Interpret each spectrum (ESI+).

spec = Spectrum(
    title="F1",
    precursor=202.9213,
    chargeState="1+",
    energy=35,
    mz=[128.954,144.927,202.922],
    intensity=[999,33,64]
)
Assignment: Reads as inorganic or metal-containing ion. Retention time: 1433 s.

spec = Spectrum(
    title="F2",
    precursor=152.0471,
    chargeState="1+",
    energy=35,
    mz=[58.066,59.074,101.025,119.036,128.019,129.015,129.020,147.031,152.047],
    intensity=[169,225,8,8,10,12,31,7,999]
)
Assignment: Likely formula C6H11NO ([M+K]+, ion C6H11KNO+). Another ion of the same compound would help confirm this. Retention time: 1433 s.
Assigned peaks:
- m/z 58.066 C3H8N+ loss of C3H3KO
- m/z 152.047 precursor

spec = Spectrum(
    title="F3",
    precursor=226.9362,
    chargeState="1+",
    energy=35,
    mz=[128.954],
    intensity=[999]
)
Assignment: Reads as inorganic or metal-containing ion. Retention time: 1435 s.

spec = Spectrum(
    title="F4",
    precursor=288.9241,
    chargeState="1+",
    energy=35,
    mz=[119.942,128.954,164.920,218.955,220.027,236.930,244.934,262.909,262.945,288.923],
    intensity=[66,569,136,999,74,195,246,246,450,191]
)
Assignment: Reads as inorganic or metal-containing ion. Retention time: 1436 s.

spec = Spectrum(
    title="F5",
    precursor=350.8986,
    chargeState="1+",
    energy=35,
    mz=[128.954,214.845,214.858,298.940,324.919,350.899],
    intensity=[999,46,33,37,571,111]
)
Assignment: Reads as inorganic or metal-containing ion. Retention time: 1437 s.

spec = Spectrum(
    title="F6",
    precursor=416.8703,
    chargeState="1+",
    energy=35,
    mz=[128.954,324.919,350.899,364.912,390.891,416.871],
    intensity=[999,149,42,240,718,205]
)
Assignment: Reads as inorganic or metal-containing ion. Retention time: 1438 s.

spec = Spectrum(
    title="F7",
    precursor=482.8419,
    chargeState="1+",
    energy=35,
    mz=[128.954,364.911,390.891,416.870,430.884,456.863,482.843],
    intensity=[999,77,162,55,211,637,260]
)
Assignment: Reads as inorganic or metal-containing ion. Retention time: 1438 s.

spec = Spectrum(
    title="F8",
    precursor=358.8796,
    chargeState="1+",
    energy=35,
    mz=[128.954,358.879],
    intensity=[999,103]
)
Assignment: Reads as inorganic or metal-containing ion. Retention time: 1439 s.

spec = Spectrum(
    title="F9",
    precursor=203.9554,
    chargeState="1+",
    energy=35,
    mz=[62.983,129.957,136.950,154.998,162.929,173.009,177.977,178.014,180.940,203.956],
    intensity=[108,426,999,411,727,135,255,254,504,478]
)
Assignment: Reads as inorganic or metal-containing ion. Retention time: 1440 s.

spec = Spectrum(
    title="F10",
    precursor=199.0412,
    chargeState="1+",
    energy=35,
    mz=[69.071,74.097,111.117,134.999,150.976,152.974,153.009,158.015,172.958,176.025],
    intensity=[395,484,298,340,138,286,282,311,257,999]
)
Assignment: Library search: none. No confident formula. Low-mass fragments fit 69.071 C5H9+. The spectrum may be mixed. Retention time: 1440 s.

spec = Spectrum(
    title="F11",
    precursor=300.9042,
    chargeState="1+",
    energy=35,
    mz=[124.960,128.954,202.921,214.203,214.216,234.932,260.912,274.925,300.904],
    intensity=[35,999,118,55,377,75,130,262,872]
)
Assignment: Reads as inorganic or metal-containing ion. Retention time: 1440 s.

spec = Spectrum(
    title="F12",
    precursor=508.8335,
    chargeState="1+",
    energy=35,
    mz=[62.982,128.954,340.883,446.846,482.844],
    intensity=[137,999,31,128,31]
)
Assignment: Reads as inorganic or metal-containing ion. Retention time: 1440 s.

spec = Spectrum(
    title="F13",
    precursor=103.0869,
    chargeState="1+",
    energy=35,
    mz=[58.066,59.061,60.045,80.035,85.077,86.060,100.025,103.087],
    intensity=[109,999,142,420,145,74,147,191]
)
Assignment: Likely formula C4H10N2O ([M+H]+, ion C4H11N2O+). A better scan would help confirm this. Retention time: 1442 s.
Possible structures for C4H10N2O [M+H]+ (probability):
- 2,5-dimethyl-1,3,4-oxadiazolidine, CC1NNC(C)O1: 8%
- 3,5-dimethyl-1,2,4-oxadiazolidine, CC1NOC(C)N1: 3%
- not listed: 89%
Assigned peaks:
- m/z 58.066 C3H8N+ loss of CH3NO
- m/z 59.061 C2H7N2+ loss of C2H4O
- m/z 60.045 C2H6NO+ loss of C2H5N
- m/z 85.077 C4H9N2+ loss of H2O
- m/z 86.060 C4H8NO+ loss of NH3
- m/z 103.087 precursor

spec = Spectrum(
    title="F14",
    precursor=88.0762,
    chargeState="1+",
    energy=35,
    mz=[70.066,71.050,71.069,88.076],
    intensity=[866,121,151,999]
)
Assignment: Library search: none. No confident formula. Mass differences fit NH3 to 71.050, H2O to 70.066. Low-mass fragments fit 71.050 C4H7O+, 70.066 C4H8N+. Commonly read as 70.066 (proline immonium), though other structures fit. Retention time: 1442 s.

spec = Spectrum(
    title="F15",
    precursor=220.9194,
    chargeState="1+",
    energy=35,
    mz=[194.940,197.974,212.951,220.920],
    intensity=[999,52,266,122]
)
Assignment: Reads as inorganic or metal-containing ion. The spectrum may be mixed. Retention time: 1443 s.

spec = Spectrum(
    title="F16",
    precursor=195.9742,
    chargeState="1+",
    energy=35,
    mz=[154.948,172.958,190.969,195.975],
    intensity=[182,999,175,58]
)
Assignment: Reads as inorganic or metal-containing ion. Retention time: 1443 s.

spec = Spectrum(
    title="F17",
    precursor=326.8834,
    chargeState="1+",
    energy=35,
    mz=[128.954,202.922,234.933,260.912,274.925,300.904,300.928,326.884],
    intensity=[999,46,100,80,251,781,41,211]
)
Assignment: Reads as inorganic or metal-containing ion. Retention time: 1444 s.

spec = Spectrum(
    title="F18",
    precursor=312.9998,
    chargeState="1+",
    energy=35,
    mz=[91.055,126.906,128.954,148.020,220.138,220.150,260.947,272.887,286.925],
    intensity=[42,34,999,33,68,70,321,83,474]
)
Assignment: Reads as inorganic or metal-containing ion. Retention time: 1444 s.

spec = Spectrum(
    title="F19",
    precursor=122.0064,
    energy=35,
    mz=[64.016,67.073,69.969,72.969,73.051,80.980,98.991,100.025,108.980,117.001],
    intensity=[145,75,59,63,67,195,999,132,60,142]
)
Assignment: Likely magnesium adduct ion: MgC2H5NO2Na+. Retention time: 1445 s.

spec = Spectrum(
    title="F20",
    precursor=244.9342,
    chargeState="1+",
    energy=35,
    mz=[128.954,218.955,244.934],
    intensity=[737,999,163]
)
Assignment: Reads as inorganic or metal-containing ion. Retention time: 1446 s.

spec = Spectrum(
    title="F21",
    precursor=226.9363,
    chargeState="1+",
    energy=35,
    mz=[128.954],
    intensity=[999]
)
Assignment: Reads as inorganic or metal-containing ion. A better scan would help confirm this. Retention time: 1446 s.

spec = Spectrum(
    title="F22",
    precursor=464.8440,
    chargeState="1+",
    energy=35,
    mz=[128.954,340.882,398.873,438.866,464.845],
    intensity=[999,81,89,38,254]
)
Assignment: Reads as inorganic or metal-containing ion. Retention time: 1446 s.

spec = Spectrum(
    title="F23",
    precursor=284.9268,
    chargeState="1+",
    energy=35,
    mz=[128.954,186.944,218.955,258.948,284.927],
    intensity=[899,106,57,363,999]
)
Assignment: Reads as inorganic or metal-containing ion. Retention time: 1448 s.

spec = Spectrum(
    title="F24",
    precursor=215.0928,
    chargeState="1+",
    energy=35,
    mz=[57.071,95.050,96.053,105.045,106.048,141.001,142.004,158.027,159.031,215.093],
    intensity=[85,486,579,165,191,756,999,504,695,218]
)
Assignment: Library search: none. No confident formula. Mass differences fit C4H8 to 159.031. Low-mass fragments fit 105.045 C6H5N2+, 95.050 C6H7O+. Retention time: 1449 s.

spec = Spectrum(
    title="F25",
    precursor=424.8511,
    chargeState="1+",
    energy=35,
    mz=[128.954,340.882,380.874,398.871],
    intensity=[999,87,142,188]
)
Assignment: Reads as inorganic or metal-containing ion. The spectrum may be mixed. Retention time: 1450 s.

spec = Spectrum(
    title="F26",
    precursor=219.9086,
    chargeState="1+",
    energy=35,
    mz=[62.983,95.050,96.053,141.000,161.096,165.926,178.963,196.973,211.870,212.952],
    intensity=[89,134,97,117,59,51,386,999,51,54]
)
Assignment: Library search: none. No confident formula. Retention time: 1451 s.

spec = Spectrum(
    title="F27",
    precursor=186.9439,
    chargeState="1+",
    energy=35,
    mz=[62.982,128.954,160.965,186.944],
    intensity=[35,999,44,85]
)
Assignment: Reads as inorganic or metal-containing ion. Retention time: 1451 s.

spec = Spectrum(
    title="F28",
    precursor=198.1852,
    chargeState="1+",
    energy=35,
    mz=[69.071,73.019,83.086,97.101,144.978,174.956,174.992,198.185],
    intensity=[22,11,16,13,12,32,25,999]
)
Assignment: Ion formula probably C12H24NO+. Retention time: 1452 s.

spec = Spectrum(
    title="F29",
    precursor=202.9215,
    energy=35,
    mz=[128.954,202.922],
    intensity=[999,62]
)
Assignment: Reads as inorganic or metal-containing ion. A better scan would help confirm this. Retention time: 1455 s.

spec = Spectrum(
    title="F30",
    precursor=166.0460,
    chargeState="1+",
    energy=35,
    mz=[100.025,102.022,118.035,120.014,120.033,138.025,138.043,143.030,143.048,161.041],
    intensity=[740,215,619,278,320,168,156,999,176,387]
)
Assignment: Likely magnesium adduct ion: MgC5H8N3O2+. Retention time: 1456 s.

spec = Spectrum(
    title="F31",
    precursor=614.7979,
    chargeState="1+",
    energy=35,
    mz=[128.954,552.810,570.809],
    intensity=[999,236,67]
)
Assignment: Reads as inorganic or metal-containing ion. The spectrum may be mixed. Retention time: 1456 s.

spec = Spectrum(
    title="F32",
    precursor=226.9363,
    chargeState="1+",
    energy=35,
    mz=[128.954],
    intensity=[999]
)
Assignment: Reads as inorganic or metal-containing ion. A better scan would help confirm this. Retention time: 1457 s.

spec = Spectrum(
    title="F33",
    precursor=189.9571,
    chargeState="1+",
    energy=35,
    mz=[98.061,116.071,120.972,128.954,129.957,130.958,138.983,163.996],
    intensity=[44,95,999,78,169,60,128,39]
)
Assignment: Reads as inorganic or metal-containing ion. Retention time: 1457 s.

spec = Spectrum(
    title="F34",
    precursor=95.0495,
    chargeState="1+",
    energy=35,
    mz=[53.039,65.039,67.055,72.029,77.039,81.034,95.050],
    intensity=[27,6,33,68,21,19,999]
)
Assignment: Ion formula probably C6H7O+. Retention time: 1458 s.
Assigned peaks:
- m/z 53.039 C4H5+ loss of C2H2O
- m/z 65.039 C5H5+ loss of CH2O
- m/z 67.055 C5H7+ loss of CO
- m/z 77.039 C6H5+ loss of H2O
- m/z 81.034 C5H5O+ loss of CH2
- m/z 95.050 precursor

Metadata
Instrument: Q Exactive
Time: 0 hours
Latitude and longitude as deposited: 48.15 N, 123.01 W
Dose: 90 nM
Material: marine particulate matter on filter
Treatment: 13C7,15N-labelled homarine
Setting: Puget Sound seawater, 8 m depth, summer
Method: HILIC positive mode DDA
Data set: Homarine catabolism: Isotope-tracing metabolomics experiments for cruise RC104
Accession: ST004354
